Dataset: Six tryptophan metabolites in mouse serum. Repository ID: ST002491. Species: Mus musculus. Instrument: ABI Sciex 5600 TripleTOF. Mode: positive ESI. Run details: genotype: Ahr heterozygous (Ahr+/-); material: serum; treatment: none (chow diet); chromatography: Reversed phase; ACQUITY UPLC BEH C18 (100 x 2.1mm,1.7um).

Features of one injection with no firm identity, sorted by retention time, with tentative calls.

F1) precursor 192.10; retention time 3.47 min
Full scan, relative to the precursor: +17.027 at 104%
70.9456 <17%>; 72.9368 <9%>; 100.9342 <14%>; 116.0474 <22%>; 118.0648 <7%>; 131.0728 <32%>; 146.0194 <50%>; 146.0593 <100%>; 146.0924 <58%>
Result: Reads as inorganic or metal-containing ion. This scan alone may not settle the call.

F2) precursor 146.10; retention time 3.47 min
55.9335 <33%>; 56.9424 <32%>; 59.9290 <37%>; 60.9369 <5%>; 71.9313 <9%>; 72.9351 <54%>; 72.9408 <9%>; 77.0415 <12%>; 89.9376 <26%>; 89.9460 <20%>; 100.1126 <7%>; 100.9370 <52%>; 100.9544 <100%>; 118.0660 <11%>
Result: Reads as inorganic or metal-containing ion.

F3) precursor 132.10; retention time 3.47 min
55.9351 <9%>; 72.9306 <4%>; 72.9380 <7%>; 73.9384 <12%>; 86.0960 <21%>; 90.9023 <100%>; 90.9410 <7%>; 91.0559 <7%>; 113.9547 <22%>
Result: Fragments with one fitting formula: 86.0960 C5H12N+. Possible markers: 86.0960 (leucine or isoleucine immonium). The spectrum may be mixed.

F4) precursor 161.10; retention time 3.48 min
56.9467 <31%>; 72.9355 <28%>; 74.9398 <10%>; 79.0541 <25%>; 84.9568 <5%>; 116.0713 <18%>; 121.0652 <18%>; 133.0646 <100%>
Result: Reads as inorganic or metal-containing ion. This scan alone may not settle the call.

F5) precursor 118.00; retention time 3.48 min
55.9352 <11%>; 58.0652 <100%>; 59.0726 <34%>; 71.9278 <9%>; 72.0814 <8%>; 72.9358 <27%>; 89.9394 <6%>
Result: Reads as inorganic or metal-containing ion. This scan alone may not settle the call.

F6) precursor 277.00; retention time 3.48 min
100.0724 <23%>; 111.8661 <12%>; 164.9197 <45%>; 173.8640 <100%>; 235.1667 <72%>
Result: Reads as inorganic or metal-containing ion. This scan alone may not settle the call.

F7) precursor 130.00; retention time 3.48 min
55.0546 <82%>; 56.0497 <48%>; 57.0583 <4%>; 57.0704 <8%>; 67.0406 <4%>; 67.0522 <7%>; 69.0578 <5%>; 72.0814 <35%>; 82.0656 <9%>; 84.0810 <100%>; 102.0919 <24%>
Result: Reads as inorganic or metal-containing ion. This scan alone may not settle the call.

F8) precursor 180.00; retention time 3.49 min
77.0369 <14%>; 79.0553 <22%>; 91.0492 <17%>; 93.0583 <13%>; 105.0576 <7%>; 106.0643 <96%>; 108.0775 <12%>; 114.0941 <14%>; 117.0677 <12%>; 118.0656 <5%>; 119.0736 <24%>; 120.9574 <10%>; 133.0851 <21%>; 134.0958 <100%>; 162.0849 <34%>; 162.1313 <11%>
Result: Reads as inorganic or metal-containing ion. This scan alone may not settle the call.

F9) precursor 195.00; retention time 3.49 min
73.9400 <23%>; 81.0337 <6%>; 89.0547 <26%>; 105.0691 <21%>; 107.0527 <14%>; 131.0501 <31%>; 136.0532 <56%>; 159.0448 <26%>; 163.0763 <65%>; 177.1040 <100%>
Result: Reads as inorganic or metal-containing ion. This scan alone may not settle the call.

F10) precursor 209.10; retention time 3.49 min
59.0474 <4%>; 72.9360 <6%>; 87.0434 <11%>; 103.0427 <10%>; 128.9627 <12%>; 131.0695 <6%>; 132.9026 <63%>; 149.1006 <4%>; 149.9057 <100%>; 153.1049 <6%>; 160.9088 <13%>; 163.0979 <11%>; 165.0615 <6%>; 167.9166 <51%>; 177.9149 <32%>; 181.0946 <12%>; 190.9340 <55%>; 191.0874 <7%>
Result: Reads as inorganic or metal-containing ion.

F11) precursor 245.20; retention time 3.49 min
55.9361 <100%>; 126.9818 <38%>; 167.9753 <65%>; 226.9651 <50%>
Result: Reads as inorganic or metal-containing ion. This scan alone may not settle the call.

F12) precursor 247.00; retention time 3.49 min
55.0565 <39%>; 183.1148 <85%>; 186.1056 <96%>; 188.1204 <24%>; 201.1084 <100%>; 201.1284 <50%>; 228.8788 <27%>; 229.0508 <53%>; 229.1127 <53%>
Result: Reads as inorganic or metal-containing ion. This scan alone may not settle the call.

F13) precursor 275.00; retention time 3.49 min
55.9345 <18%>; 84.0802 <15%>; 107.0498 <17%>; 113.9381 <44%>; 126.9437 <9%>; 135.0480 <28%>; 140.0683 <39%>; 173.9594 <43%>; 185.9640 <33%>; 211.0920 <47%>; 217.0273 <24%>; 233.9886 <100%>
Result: Reads as inorganic or metal-containing ion. This scan alone may not settle the call.

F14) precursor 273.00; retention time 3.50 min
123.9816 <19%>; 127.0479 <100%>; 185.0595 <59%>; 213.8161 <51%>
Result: Reads as inorganic or metal-containing ion. This scan alone may not settle the call.

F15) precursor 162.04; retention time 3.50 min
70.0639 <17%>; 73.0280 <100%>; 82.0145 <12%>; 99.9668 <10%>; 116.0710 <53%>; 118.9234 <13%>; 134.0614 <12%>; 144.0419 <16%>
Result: Fragments with one fitting formula: 73.0280 C3H5O2+.

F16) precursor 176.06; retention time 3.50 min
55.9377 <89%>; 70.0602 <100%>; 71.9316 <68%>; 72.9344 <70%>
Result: Reads as inorganic or metal-containing ion. This scan alone may not settle the call.
